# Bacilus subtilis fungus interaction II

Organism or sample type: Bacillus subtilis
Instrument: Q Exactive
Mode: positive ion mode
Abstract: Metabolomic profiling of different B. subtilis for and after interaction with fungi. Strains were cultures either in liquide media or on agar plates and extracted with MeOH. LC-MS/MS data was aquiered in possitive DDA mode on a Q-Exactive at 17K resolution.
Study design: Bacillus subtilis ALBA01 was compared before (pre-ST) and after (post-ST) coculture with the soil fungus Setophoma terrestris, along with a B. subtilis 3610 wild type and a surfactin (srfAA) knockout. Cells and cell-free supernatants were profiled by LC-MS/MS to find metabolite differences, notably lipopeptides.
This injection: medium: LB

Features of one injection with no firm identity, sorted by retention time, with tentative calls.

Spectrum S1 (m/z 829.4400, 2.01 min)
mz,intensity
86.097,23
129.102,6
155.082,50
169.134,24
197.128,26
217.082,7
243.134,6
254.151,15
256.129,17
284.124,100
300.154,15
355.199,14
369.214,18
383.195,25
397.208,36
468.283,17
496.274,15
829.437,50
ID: Small ions: 86.097 C5H12N+.

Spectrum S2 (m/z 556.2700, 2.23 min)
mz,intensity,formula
84.081,1,C5H10N+
86.097,3,C5H12N+
129.102,2,C6H13N2O+
138.053,4,C5H9NNaO2+
230.090,2,
231.075,2,
235.105,3,
245.114,2,
246.117,1,
249.085,3,C10H14N2NaO4+
316.164,5,
344.158,2,
362.169,11,
459.222,30,
528.283,1,
556.275,100,C26H39N5NaO7+ precursor
ID: Best ion formula, uncertain: C26H39N5NaO7+.

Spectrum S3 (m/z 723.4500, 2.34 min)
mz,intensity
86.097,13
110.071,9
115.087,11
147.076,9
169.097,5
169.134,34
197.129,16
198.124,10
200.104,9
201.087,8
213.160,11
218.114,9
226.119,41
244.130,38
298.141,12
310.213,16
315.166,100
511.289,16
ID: Small ions: 147.076 C5H11N2O3+, 115.087 C5H11N2O+, 86.097 C5H12N+.

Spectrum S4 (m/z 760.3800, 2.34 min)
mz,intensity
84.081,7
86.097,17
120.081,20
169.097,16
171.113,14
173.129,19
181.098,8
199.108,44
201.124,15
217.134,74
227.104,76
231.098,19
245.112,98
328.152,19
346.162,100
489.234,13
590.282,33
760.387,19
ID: Small ions: 120.081 C8H10N+, 86.097 C5H12N+, 84.081 C5H10N+.

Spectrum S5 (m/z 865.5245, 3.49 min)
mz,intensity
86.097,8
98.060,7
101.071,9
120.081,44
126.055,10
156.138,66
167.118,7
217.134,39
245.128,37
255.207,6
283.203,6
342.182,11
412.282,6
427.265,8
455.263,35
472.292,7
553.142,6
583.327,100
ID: Small ions: 120.081 C8H10N+, 101.071 C4H9N2O+, 86.097 C5H12N+.

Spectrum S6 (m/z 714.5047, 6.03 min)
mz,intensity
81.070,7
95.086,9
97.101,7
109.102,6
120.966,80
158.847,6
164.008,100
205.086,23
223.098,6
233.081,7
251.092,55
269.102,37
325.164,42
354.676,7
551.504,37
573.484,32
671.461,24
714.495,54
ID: Losses from the precursor: C2H8NO4P to 573.484. Small ions: 109.102 C8H13+, 97.101 C7H13+, 95.086 C7H11+, 81.070 C6H9+.

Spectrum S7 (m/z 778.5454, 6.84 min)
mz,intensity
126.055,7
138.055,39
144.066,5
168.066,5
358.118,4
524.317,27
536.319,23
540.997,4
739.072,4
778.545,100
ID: Small ions: 168.066 C8H10NO3+, 144.066 C6H10NO3+.

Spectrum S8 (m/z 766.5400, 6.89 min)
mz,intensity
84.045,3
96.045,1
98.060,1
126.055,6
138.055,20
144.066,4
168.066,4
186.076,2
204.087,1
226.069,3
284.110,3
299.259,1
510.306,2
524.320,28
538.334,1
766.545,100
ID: Small ions: 144.066 C6H10NO3+, 84.045 C4H6NO+.
